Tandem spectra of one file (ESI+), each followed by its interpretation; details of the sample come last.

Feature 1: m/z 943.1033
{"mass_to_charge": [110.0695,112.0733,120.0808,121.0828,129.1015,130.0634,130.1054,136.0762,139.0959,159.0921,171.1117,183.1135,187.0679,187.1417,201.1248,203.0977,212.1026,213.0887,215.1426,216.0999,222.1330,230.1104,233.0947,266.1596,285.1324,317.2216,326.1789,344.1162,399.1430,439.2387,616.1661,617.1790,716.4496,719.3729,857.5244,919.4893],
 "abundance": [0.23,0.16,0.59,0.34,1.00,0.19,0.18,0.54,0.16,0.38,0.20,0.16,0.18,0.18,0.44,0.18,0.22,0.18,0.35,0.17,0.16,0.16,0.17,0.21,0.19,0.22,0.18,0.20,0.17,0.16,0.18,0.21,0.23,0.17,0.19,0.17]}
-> Not annotated. Elutes at 463 s.

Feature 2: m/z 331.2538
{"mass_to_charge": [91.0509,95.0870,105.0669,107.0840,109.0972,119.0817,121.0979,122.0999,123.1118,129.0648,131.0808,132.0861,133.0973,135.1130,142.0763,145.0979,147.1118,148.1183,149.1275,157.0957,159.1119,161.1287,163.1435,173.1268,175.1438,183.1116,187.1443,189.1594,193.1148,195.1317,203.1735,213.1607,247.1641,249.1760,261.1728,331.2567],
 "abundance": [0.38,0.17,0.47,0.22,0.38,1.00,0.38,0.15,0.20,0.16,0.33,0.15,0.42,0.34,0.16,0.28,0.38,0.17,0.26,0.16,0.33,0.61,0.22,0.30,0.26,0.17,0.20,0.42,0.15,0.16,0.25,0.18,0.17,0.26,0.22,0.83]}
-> Fragments with one fitting formula: 163.1435 C7H19N2O2+, 149.1275 C6H17N2O2+, 131.0808 C5H11N2O2+, 95.0870 C7H11+. Elutes at 679 s.

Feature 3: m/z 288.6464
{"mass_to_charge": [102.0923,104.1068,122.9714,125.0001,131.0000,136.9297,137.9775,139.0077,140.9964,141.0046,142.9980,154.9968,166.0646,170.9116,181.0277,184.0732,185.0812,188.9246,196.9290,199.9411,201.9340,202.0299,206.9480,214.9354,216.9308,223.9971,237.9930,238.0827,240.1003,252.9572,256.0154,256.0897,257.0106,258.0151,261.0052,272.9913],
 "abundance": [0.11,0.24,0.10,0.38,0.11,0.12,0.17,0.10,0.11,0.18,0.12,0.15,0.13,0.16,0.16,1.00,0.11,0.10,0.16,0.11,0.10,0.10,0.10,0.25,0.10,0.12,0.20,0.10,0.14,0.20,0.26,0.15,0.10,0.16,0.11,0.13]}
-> Unknown. Elutes at 512 s.

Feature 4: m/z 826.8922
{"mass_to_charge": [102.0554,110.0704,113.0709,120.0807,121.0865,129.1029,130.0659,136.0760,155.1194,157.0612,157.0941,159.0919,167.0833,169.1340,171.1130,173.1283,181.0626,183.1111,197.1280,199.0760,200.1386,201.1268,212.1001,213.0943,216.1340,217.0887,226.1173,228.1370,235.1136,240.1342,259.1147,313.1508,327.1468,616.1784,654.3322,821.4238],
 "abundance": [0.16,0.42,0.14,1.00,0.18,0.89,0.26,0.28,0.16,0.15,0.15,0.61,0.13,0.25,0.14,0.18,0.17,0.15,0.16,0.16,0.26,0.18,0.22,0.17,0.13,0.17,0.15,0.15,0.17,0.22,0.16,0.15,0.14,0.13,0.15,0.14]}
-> Fragments with one fitting formula: 155.1194 C8H15N2O+, 130.0659 C9H8N+, 113.0709 C5H9N2O+, 102.0554 C4H8NO2+. Commonly read as 130.0659 (indole methylene), though other structures fit. Elutes at 474 s.

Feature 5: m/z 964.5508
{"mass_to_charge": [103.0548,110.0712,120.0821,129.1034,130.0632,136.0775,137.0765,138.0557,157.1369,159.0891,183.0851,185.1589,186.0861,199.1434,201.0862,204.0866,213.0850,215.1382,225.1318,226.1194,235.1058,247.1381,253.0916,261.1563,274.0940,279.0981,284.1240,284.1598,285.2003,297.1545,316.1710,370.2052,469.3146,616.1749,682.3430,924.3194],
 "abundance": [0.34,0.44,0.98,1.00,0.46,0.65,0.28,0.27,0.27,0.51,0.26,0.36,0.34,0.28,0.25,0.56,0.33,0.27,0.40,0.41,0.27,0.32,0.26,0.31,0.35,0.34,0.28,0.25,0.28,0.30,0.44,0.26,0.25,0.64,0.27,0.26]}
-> Fragments with one fitting formula: 103.0548 C8H7+. Elutes at 467 s.

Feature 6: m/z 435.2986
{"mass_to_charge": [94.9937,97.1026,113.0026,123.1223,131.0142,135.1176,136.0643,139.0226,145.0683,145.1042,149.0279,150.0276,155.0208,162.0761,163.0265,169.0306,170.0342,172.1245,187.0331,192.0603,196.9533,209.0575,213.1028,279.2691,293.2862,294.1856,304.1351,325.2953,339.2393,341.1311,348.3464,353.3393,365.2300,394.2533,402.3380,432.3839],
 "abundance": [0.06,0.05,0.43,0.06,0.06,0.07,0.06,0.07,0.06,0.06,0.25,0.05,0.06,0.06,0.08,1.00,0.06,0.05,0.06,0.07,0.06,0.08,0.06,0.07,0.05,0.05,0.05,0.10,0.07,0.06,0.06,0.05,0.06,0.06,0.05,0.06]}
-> Fragments with one fitting formula: 135.1176 C10H15+, 97.1026 C7H13+. Elutes at 806 s.

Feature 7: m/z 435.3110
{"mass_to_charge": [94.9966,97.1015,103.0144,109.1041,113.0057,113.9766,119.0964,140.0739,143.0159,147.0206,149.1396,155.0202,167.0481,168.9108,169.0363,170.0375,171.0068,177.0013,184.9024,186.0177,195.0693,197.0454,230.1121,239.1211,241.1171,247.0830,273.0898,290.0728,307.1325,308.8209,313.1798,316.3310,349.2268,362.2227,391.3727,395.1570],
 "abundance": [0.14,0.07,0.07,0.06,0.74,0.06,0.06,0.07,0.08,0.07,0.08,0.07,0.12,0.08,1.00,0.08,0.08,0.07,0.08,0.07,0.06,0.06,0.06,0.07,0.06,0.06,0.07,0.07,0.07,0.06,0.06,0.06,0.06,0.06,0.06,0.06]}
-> Fragments with one fitting formula: 149.1396 C5H17N4O+, 97.1015 C7H13+. Elutes at 773 s.

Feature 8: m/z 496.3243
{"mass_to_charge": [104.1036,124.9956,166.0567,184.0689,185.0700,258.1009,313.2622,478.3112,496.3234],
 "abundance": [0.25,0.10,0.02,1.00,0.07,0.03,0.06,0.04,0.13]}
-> Ion formula probably C27H46NO7+. This spectrum alone may not be enough to confirm it. Some main peaks are unassigned, so the spectrum may be mixed. Elutes at 524 s.

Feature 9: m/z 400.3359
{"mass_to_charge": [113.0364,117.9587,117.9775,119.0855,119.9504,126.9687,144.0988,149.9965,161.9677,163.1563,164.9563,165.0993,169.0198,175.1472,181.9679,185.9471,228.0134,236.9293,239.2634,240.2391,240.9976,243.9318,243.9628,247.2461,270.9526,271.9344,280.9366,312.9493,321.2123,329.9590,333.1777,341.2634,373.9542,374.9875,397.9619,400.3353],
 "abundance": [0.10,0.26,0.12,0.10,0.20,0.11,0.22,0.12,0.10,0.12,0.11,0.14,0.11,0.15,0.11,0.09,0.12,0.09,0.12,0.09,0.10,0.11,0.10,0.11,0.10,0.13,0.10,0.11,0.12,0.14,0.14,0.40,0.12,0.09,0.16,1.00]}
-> Losses from the precursor: C3H9N to 341.2634. Fragments with one fitting formula: 163.1563 C6H19N4O+, 119.0855 C9H11+. Elutes at 546 s.

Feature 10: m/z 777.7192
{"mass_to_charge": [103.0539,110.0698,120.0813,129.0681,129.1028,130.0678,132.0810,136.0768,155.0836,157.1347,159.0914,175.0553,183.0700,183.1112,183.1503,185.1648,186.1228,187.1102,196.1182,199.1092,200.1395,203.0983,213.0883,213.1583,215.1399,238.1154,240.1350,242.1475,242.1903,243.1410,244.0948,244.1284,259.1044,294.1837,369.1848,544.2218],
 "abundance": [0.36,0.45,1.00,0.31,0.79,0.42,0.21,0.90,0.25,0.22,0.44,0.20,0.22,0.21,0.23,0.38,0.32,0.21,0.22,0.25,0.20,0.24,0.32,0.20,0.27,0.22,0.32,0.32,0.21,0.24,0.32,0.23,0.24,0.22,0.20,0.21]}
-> Fragments with one fitting formula: 157.1347 C8H17N2O+, 136.0768 C8H10NO+, 132.0810 C9H10N+. Commonly read as 136.0768 (tyrosine immonium), though other structures fit. Elutes at 459 s.

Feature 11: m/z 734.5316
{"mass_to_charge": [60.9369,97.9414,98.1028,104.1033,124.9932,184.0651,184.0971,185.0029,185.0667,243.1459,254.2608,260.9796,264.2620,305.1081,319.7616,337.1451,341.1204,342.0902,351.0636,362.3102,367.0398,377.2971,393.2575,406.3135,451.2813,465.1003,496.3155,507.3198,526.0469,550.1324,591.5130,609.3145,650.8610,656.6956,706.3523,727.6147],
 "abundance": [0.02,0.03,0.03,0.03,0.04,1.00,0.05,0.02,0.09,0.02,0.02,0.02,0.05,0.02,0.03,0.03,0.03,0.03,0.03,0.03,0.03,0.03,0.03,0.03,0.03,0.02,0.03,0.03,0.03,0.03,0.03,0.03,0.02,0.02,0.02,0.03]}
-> Tentative formulas, best first: C39H77NO9P+ (68% of fragment height). Elutes at 720 s.

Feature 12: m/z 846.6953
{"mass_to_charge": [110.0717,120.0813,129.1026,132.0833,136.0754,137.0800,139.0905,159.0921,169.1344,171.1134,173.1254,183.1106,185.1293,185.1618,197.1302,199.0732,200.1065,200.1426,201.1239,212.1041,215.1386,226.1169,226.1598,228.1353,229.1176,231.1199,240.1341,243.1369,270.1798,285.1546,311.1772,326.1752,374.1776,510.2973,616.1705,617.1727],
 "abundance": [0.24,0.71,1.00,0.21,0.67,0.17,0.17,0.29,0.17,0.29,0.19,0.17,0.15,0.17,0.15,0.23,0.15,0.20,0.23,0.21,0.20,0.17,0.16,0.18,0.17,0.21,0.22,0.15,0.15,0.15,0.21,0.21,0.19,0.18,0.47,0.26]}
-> No annotation. Elutes at 453 s.

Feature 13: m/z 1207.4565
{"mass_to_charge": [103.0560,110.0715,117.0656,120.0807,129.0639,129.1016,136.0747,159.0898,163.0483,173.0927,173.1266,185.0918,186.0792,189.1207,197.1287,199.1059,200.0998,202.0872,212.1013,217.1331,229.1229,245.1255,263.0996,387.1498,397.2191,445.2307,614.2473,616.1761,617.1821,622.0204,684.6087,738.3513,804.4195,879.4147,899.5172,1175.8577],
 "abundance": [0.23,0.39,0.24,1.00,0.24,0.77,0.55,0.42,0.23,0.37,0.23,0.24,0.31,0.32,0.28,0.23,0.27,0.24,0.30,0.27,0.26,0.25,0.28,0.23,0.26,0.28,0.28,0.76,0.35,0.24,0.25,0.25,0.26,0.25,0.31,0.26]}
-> Fragments with one fitting formula: 117.0656 C4H9N2O2+. Elutes at 453 s.

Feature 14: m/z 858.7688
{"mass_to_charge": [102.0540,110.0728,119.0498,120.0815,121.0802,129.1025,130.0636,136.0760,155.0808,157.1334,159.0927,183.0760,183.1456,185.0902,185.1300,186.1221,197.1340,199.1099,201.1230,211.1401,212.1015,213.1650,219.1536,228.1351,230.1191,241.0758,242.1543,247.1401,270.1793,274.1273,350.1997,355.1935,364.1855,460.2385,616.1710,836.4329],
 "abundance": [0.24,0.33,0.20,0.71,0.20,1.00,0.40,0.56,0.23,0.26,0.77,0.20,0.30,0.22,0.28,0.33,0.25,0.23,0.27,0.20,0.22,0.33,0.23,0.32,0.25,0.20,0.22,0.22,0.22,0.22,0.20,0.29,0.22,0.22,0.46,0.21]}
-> Fragments with one fitting formula: 102.0540 C4H8NO2+. Elutes at 461 s.

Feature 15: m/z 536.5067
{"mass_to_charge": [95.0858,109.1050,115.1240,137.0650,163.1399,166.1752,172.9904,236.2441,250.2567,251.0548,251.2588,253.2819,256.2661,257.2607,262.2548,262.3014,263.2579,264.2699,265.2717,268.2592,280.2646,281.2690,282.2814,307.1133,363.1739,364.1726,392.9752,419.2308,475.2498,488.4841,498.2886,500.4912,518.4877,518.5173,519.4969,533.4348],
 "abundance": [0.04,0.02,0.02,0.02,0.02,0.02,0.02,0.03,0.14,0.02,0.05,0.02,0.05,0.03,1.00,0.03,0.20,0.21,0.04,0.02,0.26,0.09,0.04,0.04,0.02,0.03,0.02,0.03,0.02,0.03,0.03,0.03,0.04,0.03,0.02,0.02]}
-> Ion formula probably C34H66NO3+. A better scan would help confirm this. Elutes at 819 s.
Fragment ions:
- 95.0858 C7H11+
- 256.2661 C16H34NO+
- 262.2548 C18H32N+
- 264.2699 C18H34N+
- 280.2646 C18H34NO+

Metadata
Organism or sample type: Homo sapiens
MS platform: maXis
Method: aqueous extract, maXis
Material: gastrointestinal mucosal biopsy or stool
Study: Human dataset
Keywords: Human, Gastrointestinal tract
